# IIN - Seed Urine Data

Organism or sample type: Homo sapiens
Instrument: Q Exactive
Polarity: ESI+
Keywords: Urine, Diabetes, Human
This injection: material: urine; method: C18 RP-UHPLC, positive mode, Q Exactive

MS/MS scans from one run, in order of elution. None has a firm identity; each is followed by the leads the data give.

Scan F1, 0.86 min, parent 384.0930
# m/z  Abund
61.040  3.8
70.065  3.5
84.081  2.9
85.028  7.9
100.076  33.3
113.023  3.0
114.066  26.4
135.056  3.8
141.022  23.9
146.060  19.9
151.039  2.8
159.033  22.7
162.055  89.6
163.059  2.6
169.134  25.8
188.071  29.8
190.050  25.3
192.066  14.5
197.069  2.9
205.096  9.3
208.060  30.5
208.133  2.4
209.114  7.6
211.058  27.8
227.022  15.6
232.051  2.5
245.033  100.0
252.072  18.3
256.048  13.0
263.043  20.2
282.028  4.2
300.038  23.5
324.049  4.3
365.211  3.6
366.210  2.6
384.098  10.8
Tentative composition C16H18NO10+. This scan alone may not settle the call.
Peak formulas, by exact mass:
- 85.028 C4H5O2+
- 100.076 C5H10NO+
- 146.060 C9H8NO+
- 162.055 C9H8NO2+
- 188.071 C11H10NO2+
- 190.050 C10H8NO3+
- 192.066 C10H10NO3+
- 208.060 C10H10NO4+
- 252.072 C8H14NO8+
- 263.043 C12H9NO6+•

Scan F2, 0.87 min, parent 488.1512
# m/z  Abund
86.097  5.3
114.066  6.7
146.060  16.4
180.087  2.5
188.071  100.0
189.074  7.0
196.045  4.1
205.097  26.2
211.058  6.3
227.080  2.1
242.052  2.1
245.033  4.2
Small ions: 114.066 C4H8N3O+, 86.097 C5H12N+. Tentative formulas, best first: C19H26N3O12+ (score 0.09, explains 95%). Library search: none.

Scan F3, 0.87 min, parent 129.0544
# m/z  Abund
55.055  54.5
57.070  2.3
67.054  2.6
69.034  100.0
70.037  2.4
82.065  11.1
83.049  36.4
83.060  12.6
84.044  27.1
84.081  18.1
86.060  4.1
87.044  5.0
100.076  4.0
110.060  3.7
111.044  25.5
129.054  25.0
Mass differences fit H2O to 111.044, CH2O2 to 83.049, C2H4O2 to 69.034, C2H2O3 to 55.055. Small ions: 111.044 C6H7O2+, 84.044 C4H6NO+, 83.060 C4H7N2+, 83.049 C5H7O+, 69.034 C4H5O+, 55.055 C4H7+. Commonly read as 84.044 (glutamate or glutamine fragment), though other structures fit. No formula scored well. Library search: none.

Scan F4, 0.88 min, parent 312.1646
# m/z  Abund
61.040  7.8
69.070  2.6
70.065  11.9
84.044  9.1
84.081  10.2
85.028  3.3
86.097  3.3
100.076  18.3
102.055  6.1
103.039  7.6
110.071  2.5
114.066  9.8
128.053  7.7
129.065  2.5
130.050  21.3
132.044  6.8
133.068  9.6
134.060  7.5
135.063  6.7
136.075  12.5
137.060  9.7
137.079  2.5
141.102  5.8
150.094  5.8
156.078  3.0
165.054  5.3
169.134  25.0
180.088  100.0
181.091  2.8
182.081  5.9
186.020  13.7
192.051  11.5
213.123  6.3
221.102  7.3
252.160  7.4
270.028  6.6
The ion is C12H26NO8+. This scan alone may not settle the call.

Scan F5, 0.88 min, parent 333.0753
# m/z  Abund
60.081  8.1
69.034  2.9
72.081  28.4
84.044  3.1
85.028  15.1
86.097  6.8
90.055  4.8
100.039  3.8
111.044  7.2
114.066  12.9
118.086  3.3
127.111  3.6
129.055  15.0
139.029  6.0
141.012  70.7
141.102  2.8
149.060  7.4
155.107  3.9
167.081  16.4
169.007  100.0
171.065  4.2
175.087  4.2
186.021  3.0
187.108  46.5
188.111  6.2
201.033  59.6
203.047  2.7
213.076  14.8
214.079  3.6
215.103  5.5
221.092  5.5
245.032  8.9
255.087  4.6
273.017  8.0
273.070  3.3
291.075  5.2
Likely COC(=O)Cc1cn(C2OC(CO)C(O)C2O)c(=S)[nH]c1=O (C12H16N2O7S, [M+H]+). Class: Pyrimidine nucleosides.
Structure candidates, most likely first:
- COC(=O)Cc1cn(C2OC(CO)C(O)C2O)c(=S)[nH]c1=O as [M+H]+, p=71%
- COC(=O)CSc1[nH]c(=O)cc[n+]1C1OC(CO)C(O)C1O as [M+H]+, p=4%
- none of these, p=25%
Peak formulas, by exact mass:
- 60.081 C3H10N+
- 72.081 C4H10N+
- 85.028 C4H5O2+
- 86.097 C5H12N+
- 90.055 C3H8NO2+
- 111.044 C6H7O2+
- 129.055 C6H9O3+
- 141.012 C5H5N2OS+
- 149.060 C9H9O2+
- 167.081 C8H11N2O2+
- 169.007 C6H5N2O2S+
- 171.065 C8H11O4+
- 175.087 C10H11N2O+
- 187.108 C8H15N2O3+
- 201.033 C7H9N2O3S+ from *n1cc(CC(=O)OC)c(=O)[nH]c1=S
- 213.076 C10H13O5+
- 215.103 C9H15N2O4+
- 221.092 C11H13N2O3+
- 255.087 C12H15O6+ (loss of H2N2OS)
- 273.017 C9H9N2O6S+ (loss of C3H8O)

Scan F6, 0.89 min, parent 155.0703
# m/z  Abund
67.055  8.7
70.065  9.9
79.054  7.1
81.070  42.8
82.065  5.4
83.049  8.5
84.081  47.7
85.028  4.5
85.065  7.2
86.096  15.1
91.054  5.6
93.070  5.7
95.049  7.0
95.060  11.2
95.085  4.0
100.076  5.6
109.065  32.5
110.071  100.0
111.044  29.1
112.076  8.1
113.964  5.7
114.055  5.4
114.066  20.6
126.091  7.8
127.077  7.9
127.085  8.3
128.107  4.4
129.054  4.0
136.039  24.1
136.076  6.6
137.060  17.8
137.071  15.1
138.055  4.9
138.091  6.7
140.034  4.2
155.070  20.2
Mass differences fit H2O to 137.060, CH2O2 to 109.065, C2H2O3 to 81.070. Small ions: 114.066 C4H8N3O+, 114.055 C5H8NO2+, 111.044 C6H7O2+, 110.071 C5H8N3+, 109.065 C7H9O+, 95.060 C5H7N2+, 95.049 C6H7O+, 93.070 C7H9+, 91.054 C7H7+, 85.065 C5H9O+, 83.049 C5H7O+, 82.065 C5H8N+, 81.070 C6H9+, 79.054 C6H7+, 67.055 C5H7+. Commonly read as 110.071 (histidine immonium), though other structures fit. No formula scored well. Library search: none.

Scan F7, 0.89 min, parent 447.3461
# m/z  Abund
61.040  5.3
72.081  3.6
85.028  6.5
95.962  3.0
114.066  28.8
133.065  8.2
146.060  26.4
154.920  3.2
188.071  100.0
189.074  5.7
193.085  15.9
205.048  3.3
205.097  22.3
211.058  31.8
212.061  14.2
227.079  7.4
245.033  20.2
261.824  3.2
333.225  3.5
Small ions: 114.066 C4H8N3O+, 85.028 C4H5O2+. No formula scored well. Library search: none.

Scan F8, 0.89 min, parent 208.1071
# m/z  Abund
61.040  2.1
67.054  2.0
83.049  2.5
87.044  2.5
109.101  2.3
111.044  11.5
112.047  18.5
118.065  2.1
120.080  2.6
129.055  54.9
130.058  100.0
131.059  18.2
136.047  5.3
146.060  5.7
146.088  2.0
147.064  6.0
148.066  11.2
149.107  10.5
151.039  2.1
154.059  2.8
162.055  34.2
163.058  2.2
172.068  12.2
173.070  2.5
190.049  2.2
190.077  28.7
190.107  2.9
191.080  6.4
Small ions: 149.107 C9H13N2+, 129.055 C6H9O3+, 111.044 C6H7O2+. No formula scored well. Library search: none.

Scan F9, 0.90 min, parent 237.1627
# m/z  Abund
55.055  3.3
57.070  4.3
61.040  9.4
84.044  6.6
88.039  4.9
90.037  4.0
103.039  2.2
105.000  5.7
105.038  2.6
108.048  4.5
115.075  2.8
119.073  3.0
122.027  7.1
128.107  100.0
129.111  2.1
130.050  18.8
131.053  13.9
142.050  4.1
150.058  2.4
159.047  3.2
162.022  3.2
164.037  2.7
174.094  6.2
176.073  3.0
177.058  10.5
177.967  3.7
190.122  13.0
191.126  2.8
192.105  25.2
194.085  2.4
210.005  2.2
Mass differences fit C2H7N to 192.105. Tentative formulas, best first: C10H25N2O2S+ (score 0.13, explains 63%). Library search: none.

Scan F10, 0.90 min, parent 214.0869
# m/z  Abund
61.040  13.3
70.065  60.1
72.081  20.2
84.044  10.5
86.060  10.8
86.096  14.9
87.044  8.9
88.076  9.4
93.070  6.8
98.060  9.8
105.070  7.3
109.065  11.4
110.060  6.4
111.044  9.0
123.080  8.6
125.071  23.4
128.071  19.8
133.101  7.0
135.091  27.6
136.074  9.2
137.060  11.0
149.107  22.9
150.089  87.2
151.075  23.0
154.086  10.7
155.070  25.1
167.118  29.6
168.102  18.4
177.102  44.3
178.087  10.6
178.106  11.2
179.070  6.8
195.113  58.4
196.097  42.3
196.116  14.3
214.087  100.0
Tentative composition C8H17NNaO2S+. Another ion of the same compound would help confirm this.

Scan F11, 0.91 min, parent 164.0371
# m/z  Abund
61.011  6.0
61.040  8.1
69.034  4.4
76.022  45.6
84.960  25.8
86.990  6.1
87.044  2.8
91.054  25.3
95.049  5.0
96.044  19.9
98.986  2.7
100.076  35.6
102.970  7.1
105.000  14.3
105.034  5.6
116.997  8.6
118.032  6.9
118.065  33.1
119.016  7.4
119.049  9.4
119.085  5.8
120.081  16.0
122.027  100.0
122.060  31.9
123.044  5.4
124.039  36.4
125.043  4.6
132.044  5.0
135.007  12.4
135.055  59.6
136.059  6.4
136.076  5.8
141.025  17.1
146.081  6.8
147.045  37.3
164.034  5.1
C5H10NO3S+; most likely C5H9NO3S as [M+H]+. No structure assigned. Some main peaks are unassigned, so the spectrum may be mixed.

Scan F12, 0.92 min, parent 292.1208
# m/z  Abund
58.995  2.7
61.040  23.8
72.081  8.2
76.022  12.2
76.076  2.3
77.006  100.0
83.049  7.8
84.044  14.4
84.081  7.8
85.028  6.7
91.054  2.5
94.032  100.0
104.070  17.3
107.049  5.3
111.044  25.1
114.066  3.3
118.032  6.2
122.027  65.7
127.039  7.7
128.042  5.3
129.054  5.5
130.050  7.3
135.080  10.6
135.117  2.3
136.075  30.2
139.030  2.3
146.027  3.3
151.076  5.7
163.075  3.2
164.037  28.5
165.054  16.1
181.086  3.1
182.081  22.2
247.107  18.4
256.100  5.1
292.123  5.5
Tentative formulas, best first: C12H22NO5S+ (score 0.81, explains 90%). The first would be C12H21NO5S as [M+H]+. If C12H22NO5S+: fragment formulas: 256.100 C12H18NO3S+, 182.081 C9H12NO3+, 165.054 C9H9O3+, 164.037 C5H10NO3S+, 151.076 C9H11O2+, 136.075 C8H10NO+, 135.080 C9H11O+, 130.050 C5H8NO3+, 129.054 C6H9O3+, 127.039 C6H7O3+, 122.027 C3H8NO2S+, 118.032 C4H8NOS+, 111.044 C6H7O2+, 107.049 C7H7O+, 104.070 C4H10NO2+, 94.032 C2H8NOS+, 85.028 C4H5O2+, 84.081 C5H10N+, 84.044 C4H6NO+, 83.049 C5H7O+, 77.006 C2H5OS+, 76.022 C2H6NS+, 72.081 C4H10N+. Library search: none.

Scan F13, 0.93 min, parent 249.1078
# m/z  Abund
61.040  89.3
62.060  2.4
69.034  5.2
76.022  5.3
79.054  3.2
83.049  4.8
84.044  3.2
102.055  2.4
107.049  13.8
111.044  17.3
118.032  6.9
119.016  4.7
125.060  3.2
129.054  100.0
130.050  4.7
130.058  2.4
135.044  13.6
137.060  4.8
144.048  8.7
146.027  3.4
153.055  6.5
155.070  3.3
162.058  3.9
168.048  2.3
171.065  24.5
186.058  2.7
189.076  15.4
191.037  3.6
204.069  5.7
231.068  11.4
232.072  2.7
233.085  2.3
C9H17N2O6+; most likely C9H16N2O6 as [M+H]+. No structure assigned.
Peak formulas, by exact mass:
- 69.034 C4H5O+
- 83.049 C5H7O+
- 107.049 C7H7O+
- 111.044 C6H7O2+
- 129.054 C6H9O3+
- 130.050 C5H8NO3+
- 135.044 C8H7O2+
- 137.060 C8H9O2+
- 153.055 C8H9O3+ (loss of CH8N2O3)
- 171.065 C8H11O4+ (loss of CH6N2O2)
- 189.076 C8H13O5+ (loss of CH4N2O)

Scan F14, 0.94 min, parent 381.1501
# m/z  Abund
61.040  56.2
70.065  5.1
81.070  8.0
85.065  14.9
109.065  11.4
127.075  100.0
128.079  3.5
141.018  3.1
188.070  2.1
Tentative formulas, best first: C14H25N2O10+ (score 0.81, explains 87%). The first would be C14H24N2O10 as [M+H]+. If C14H25N2O10+: peaks explained: 127.075 C7H11O2+, 109.065 C7H9O+, 85.065 C5H9O+, 81.070 C6H9+, 70.065 C4H8N+. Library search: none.

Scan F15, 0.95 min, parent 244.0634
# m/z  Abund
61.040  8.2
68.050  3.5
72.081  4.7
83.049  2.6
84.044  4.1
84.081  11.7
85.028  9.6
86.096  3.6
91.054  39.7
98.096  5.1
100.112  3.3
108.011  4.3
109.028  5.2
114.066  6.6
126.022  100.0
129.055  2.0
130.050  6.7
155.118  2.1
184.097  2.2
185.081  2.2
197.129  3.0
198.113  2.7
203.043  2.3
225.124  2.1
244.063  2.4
[M+H]+ of C10H13NO4S; best candidate, uncertain: phenylacetyltaurine, O=C(Cc1ccccc1)NCCS(=O)(=O)O.
Structure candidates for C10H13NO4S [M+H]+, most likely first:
- phenylacetyltaurine, O=C(Cc1ccccc1)NCCS(=O)(=O)O, p=57%
- none of these, p=43%
Peak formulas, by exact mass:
- 72.081 C4H10N+
- 84.044 C4H6NO+
- 84.081 C5H10N+
- 85.028 C4H5O2+
- 91.054 C7H7+
- 98.096 C6H12N+
- 108.011 C2H6NO2S+
- 109.028 C6H5O2+
- 126.022 C2H8NO3S+
- 130.050 C5H8NO3+
- 244.063 precursor
